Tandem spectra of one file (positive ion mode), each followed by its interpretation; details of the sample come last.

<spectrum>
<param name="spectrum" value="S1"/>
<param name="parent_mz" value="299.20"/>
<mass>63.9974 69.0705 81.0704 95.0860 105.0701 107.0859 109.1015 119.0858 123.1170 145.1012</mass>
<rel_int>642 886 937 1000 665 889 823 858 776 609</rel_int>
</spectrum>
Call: Fragments with one fitting formula: 145.1012 C11H13+, 123.1170 C9H15+, 119.0858 C9H11+, 109.1015 C8H13+, 107.0859 C8H11+, 105.0701 C8H9+, 95.0860 C7H11+, 81.0704 C6H9+, 69.0705 C5H9+. RT = 364 s

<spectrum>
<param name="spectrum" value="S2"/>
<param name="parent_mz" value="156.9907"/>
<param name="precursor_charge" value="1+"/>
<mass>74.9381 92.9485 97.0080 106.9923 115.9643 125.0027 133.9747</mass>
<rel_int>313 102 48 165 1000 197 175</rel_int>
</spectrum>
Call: Reads as inorganic or metal-containing ion. This scan alone may not settle the call. Estimated probability 0.78. RT = 364 s

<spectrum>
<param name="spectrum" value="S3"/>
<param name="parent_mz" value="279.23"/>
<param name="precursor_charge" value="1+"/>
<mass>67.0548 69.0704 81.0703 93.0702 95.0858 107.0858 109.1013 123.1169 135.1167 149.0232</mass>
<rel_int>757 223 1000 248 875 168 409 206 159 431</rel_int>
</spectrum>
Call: Fragments with one fitting formula: 135.1167 C10H15+, 123.1169 C9H15+, 69.0704 C5H9+, 67.0548 C5H7+. RT = 364 s

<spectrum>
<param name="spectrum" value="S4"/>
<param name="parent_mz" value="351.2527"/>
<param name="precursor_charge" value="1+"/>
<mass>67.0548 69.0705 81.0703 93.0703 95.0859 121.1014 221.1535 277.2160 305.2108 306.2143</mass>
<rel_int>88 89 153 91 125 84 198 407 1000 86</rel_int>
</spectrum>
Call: Fragments with one fitting formula: 95.0859 C7H11+, 93.0703 C7H9+, 81.0703 C6H9+, 69.0705 C5H9+, 67.0548 C5H7+. RT = 364 s

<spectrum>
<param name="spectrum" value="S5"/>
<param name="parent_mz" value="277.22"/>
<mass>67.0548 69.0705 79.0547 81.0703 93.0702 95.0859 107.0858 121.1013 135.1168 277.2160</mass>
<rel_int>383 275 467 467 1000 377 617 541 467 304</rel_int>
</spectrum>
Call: Fragments with one fitting formula: 69.0705 C5H9+, 67.0548 C5H7+. RT = 365 s

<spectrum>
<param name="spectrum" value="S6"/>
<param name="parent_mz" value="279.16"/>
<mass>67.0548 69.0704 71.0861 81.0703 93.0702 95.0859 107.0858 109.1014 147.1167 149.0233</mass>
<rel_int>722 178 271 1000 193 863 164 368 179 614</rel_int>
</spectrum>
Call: Fragments with one fitting formula: 147.1167 C11H15+, 109.1014 C8H13+, 107.0858 C8H11+, 95.0859 C7H11+, 93.0702 C7H9+, 81.0703 C6H9+, 71.0861 C5H11+, 69.0704 C5H9+, 67.0548 C5H7+. RT = 365 s

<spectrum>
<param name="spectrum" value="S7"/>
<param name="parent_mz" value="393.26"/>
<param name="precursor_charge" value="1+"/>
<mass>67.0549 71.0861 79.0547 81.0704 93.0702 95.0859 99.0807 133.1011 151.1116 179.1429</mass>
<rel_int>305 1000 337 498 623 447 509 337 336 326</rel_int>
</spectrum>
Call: Fragments with one fitting formula: 95.0859 C7H11+, 93.0702 C7H9+, 81.0704 C6H9+, 79.0547 C6H7+, 71.0861 C5H11+, 67.0549 C5H7+. RT = 366 s

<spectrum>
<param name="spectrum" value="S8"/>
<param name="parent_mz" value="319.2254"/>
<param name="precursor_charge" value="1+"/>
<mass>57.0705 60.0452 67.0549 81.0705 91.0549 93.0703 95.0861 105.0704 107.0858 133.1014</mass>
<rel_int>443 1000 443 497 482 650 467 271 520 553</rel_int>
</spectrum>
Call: Fragments with one fitting formula: 107.0858 C8H11+, 105.0704 C8H9+, 95.0861 C7H11+, 93.0703 C7H9+, 91.0549 C7H7+, 81.0705 C6H9+, 67.0549 C5H7+, 60.0452 C2H6NO+, 57.0705 C4H9+. Often a marker: 91.0549 (benzyl or tropylium); isomers are possible. RT = 367 s

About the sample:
Sample origin: Euphorbiaceae
Mass spectrometer: Q-Exactive Plus
Preparation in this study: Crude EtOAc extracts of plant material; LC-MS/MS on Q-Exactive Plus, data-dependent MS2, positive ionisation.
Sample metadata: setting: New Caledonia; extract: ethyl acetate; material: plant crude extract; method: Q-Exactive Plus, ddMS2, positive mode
Project: New Caledonian Euphorbiaceae part2
